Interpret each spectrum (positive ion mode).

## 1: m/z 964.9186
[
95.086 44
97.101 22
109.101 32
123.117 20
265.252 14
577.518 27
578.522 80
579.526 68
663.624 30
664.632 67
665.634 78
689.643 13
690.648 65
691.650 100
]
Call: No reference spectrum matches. No confident formula. Fragments with one fitting formula: 109.101 C8H13+, 97.101 C7H13+, 95.086 C7H11+. Retention time: 4396 s.

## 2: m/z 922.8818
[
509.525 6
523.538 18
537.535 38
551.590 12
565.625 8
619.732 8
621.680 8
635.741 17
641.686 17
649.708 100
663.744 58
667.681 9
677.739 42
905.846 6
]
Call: Best ion formula, uncertain: C58H116NO6+. Confidence 0.63. Retention time: 4384 s.

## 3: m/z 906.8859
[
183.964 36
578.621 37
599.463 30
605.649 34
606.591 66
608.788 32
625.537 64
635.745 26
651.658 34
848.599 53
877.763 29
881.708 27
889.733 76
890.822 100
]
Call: Best ion formula, uncertain: C58H116NO5+. This scan alone may not settle the call. Retention time: 4409 s.

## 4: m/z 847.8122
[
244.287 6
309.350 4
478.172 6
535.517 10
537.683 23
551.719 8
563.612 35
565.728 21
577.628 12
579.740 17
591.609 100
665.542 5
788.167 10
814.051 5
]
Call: Fragments: 591.609 C40H79O2+, 563.612 C39H79O+. Best ion formula, uncertain: C55H107O5+. Retention time: 4351 s.

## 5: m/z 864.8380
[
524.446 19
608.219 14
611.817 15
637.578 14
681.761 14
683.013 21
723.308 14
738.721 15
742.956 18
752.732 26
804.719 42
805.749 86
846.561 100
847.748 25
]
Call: Best ion formula, uncertain: C55H110NO5+. Retention time: 4380 s.

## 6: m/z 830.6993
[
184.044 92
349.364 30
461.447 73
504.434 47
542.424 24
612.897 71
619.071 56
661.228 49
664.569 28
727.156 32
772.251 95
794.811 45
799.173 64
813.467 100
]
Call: Best ion formula, uncertain: C48H97NO7P+. This scan alone may not settle the call. Retention time: 4387 s.

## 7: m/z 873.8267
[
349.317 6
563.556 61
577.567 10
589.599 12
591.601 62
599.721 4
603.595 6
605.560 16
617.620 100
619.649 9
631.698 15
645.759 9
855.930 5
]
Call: Best ion formula, uncertain: C57H109O5+. Retention time: 4350 s.

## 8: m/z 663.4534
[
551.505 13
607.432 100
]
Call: Composition C42H64O4P+; not identified further. This scan alone may not settle the call. Retention time: 4366 s.

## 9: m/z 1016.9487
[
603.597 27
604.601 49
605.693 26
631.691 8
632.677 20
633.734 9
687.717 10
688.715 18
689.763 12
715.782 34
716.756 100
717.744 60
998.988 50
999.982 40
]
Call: Best ion formula, uncertain: C65H124NO6+. The selected precursor is its M+2 isotope peak. Retention time: 4393 s.

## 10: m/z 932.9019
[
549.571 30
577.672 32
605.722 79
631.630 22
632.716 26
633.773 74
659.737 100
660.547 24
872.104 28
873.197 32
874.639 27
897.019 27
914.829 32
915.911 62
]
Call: Best ion formula, uncertain: C60H118NO5+. This scan alone may not settle the call. Retention time: 4408 s.

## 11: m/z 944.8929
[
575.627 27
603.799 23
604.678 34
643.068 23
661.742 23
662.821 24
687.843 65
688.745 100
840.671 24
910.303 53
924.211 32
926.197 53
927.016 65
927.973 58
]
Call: Best ion formula, uncertain: C61H116NO5+. The selected precursor is its M+2 isotope peak. Retention time: 4371 s.

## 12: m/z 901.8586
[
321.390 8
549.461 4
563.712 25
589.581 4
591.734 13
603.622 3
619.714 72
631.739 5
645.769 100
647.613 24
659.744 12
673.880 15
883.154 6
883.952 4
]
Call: Composition C59H113O5+; not identified further. This scan alone may not settle the call. Retention time: 4387 s.

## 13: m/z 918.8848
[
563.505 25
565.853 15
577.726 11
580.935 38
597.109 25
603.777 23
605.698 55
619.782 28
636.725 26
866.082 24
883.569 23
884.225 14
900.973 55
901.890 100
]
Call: Best ion formula, uncertain: C59H116NO5+. Retention time: 4396 s.

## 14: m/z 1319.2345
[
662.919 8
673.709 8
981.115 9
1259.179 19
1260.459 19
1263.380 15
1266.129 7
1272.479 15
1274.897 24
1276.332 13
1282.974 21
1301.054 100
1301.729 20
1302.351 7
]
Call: Best ion formula, uncertain: C90H160NO4+. Another ion of the same compound would help confirm this. Retention time: 4376 s.

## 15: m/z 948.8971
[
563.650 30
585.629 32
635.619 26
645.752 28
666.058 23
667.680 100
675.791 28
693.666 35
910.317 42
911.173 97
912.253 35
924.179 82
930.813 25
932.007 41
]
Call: Best ion formula, uncertain: C60H118NO6+. Retention time: 4381 s.

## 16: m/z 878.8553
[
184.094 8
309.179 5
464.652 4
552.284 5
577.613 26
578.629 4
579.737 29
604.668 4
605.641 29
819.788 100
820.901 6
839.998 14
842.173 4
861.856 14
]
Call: Best ion formula, uncertain: C56H112NO5+. This scan alone may not settle the call. Retention time: 4379 s.

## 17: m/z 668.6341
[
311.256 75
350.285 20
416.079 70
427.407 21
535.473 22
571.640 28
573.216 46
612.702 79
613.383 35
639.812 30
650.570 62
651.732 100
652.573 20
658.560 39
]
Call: Best ion formula, uncertain: C45H82NO2+. This scan alone may not settle the call. Retention time: 4366 s.

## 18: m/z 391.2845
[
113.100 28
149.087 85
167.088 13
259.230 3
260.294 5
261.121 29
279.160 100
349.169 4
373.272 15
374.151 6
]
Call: Likely formula C24H38O4 ([M+H]+, ion C24H39O4+). Some main peaks are unassigned, so the spectrum may be mixed. Retention time: 4369 s.

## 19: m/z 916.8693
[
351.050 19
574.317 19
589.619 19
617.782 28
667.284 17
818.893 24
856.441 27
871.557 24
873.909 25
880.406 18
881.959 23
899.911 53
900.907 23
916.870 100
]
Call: Best ion formula, uncertain: C59H114NO5+. This scan alone may not settle the call. Retention time: 4364 s.

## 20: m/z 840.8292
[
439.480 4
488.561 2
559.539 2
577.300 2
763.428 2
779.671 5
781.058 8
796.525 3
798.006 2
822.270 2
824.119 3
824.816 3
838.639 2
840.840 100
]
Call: Best ion formula, uncertain: C53H108NO5+. The selected precursor is its M+2 isotope peak. Retention time: 4358 s.

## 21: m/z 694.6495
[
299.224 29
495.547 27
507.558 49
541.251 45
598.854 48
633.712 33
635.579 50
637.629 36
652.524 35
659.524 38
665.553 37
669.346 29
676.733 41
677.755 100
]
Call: Best ion formula, uncertain: C47H84NO2+. This scan alone may not settle the call. Retention time: 4383 s.

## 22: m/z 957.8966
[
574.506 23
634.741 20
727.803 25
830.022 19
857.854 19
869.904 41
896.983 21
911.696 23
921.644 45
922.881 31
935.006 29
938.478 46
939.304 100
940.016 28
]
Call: Best ion formula, uncertain: C61H117N2O5+. Another ion of the same compound would help confirm this. Retention time: 4363 s.

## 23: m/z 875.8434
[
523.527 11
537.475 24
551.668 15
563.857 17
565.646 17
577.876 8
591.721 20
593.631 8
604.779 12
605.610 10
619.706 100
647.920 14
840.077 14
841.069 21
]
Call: Best ion formula, uncertain: C57H111O5+. This scan alone may not settle the call. Retention time: 4390 s.

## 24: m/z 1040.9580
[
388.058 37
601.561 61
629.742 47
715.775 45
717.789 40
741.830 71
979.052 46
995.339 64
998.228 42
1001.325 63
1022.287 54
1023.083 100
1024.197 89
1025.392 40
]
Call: Best ion formula, uncertain: C67H126NO6+. Retention time: 4405 s.

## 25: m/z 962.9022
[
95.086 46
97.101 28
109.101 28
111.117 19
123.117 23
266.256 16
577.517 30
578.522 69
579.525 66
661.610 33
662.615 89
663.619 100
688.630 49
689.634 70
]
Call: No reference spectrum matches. No confident formula. Fragments with one fitting formula: 109.101 C8H13+, 97.101 C7H13+, 95.086 C7H11+. Retention time: 4365 s.

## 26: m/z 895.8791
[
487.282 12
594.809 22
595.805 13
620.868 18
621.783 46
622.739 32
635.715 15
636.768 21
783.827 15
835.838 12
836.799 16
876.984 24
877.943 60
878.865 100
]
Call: Best ion formula, uncertain: C56H115N2O5+. Another ion of the same compound would help confirm this. Retention time: 4395 s.

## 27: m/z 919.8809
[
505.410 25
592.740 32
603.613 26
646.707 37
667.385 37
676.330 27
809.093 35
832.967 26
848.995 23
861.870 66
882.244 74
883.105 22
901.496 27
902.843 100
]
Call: Best ion formula, uncertain: C58H115N2O5+. Another ion of the same compound would help confirm this. Retention time: 4375 s.

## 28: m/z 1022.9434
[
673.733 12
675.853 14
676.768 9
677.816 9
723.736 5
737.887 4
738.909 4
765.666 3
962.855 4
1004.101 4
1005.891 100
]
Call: Best ion formula, uncertain: C67H124NO5+. Another ion of the same compound would help confirm this. Retention time: 4407 s.

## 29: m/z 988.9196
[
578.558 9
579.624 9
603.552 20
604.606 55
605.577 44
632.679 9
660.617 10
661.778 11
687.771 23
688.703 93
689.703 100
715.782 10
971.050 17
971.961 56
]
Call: Best ion formula, uncertain: C63H120NO6+. The selected precursor is its M+2 isotope peak. Retention time: 4357 s.

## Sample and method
Organism or sample type: Homo sapiens
MS platform: LTQ Orbitrap Velos
Sample metadata: method: lipidomics LC-MS/MS, positive mode, C18 column, LTQ Orbitrap Velos; time: 36 h; material: cultured lung cells, lipid extract; extract: MPLEx chloroform/methanol, organic phase (lipids); treatment: mock infection; strain: Calu-3
Project: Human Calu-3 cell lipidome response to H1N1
Tags: omics, lipidomics, H7N9
